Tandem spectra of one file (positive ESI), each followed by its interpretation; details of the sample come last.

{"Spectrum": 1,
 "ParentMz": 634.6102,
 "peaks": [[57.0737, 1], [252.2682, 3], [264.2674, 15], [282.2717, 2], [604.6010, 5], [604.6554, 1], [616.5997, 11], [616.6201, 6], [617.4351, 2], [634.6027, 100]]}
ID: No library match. No formula scored well. Losses from the precursor: H2O to 616.5997, CH2O to 604.6010. It comes off at 483 s.

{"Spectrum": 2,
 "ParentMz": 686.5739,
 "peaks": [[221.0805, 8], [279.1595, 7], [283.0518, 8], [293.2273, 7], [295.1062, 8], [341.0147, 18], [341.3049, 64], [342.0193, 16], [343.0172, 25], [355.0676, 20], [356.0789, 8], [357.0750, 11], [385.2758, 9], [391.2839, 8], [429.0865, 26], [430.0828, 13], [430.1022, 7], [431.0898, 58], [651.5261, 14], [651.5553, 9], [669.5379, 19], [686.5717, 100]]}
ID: Fragments: 391.2839 C24H39O4+, 341.3049 C21H41O3+, 293.2273 C22H29+, 279.1595 C16H23O4+, 221.0805 C12H13O4+. Ion C43H76NO5+, likely [M+NH4]+ of C43H72O5; structure open. It comes off at 483 s.

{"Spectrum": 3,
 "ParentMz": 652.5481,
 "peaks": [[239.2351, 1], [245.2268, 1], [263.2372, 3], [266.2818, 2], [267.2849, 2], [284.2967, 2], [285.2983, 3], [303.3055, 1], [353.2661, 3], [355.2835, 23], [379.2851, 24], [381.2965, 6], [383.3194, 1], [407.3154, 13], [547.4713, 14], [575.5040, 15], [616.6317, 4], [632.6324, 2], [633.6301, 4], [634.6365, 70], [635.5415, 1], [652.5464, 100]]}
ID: Fragment formulas: 379.2851 C23H39O4+, 355.2835 C21H39O4+. Ion formula C39H74NO6+; adduct and structure open. Class: Glycerolipids. It comes off at 486 s.

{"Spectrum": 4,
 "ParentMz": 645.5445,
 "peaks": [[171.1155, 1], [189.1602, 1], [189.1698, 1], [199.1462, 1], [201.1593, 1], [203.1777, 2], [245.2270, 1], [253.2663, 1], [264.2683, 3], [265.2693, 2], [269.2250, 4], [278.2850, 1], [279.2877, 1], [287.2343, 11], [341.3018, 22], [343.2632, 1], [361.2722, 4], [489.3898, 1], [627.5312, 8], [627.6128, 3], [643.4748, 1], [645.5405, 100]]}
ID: Tentative composition C41H73O5+. This ion alone may not settle the call. It comes off at 488 s.

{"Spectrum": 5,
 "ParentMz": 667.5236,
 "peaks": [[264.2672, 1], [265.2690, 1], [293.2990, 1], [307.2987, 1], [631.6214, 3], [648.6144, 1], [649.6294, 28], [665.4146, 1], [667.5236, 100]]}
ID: Likely inorganic or metal-containing ion. It comes off at 489 s.

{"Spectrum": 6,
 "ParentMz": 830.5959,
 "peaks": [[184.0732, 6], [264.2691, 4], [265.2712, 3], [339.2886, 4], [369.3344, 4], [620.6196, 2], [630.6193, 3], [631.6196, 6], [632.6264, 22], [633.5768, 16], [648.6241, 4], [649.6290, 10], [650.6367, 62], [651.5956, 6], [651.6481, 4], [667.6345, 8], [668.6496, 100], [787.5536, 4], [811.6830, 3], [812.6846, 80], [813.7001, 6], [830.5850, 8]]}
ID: Tentative composition C47H86NNaO7P+. This ion alone may not settle the call. It comes off at 489 s.

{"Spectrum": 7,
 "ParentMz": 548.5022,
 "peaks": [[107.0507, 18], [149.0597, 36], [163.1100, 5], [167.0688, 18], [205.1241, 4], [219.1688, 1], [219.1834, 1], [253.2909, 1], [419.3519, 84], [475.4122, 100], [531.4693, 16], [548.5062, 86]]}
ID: Main product ions: 475.4122 C31H55O3+, 419.3519 C27H47O3+, 149.0597 C9H9O2+. [M+NH4]+ of C35H62O3; probably Irganox 1076, CCCCCCCCCCCCCCCCCCOC(=O)CCc1cc(C(C)(C)C)c(O)c(C(C)(C)C)c1 or a near isomer. Class: Fatty Acyls. It comes off at 493 s.
Possible structures for C35H62O3 [M+NH4]+ (probability): Irganox 1076, CCCCCCCCCCCCCCCCCCOC(=O)CCc1cc(C(C)(C)C)c(O)c(C(C)(C)C)c1: 0.77 | octadecyl 3-(2,3-ditert-butyl-4-hydroxyphenyl)propanoate, CCCCCCCCCCCCCCCCCCOC(=O)CCc1ccc(O)c(C(C)(C)C)c1C(C)(C)C: 0.03 | none of these: 0.20

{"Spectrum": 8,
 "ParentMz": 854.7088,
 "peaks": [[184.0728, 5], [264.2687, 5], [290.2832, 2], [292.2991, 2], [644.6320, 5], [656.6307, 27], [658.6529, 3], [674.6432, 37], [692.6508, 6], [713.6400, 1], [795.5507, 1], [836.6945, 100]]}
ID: Fragments: 836.6945 C50H94NO8+, 674.6432 C44H84NO3+, 656.6307 C44H82NO2+. Tentatively the lipid HexCer 44:2;O3 (C50H95NO9, [M+H]+). It comes off at 496 s.

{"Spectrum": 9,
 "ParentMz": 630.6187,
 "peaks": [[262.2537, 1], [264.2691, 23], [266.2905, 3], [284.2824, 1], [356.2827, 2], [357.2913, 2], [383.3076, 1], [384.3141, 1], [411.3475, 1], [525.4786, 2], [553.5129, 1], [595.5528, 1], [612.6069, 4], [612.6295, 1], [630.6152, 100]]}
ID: Tentative composition C42H80NO2+. A better scan would help confirm this. It comes off at 498 s.

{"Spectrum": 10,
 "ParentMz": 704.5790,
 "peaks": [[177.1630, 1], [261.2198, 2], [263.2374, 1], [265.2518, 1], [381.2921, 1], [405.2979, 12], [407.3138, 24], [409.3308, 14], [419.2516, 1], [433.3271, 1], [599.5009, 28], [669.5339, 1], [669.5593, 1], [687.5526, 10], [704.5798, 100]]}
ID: Ion C43H78NO6+, likely [M+NH4]+ of C43H74O6; structure open. Class: Glycerolipids. It comes off at 499 s.

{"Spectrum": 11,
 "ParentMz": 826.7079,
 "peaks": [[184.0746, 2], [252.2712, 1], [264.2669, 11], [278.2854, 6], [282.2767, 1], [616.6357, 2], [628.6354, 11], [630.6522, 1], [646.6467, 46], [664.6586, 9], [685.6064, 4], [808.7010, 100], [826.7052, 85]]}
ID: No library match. No formula scored well. Losses from the precursor: H2O to 808.7010, C6H12O6 to 646.6467. It comes off at 511 s.

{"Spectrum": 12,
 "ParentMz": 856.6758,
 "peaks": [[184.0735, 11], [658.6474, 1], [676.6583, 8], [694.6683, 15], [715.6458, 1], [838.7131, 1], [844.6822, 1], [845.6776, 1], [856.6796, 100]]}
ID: Fragments: 694.6683 C44H88NO4+, 676.6583 C44H86NO3+, 184.0735 C5H15NO4P+. Tentative composition C49H95NO8P+. It comes off at 512 s.

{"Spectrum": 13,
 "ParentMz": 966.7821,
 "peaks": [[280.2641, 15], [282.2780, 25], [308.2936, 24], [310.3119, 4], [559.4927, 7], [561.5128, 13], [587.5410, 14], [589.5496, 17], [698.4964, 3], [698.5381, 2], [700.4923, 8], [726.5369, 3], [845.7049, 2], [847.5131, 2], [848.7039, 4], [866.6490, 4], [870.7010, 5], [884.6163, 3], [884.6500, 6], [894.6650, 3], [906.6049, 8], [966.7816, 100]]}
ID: Tentative composition C57H109NO8P+. A better scan would help confirm this. It comes off at 520 s.

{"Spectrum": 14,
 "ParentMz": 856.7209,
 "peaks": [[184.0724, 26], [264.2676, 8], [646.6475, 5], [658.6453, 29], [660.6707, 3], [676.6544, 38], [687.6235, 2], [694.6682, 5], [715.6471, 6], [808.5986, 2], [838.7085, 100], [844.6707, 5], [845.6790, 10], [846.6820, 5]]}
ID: Tentatively the lipid HexCer 44:1;O3 (C50H97NO9, [M+H]+). It comes off at 524 s.

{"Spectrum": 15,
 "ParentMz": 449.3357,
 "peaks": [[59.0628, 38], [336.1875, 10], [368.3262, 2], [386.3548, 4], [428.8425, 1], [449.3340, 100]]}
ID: Tentative composition C26H45N2O4+. This ion alone may not settle the call. It comes off at 526 s.

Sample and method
Organism: Mus musculus
Sample: time: 16 weeks of age; strain: C57BL/6; material: sciatic nerve; treatment: high-fat diet plus streptozotocin
Data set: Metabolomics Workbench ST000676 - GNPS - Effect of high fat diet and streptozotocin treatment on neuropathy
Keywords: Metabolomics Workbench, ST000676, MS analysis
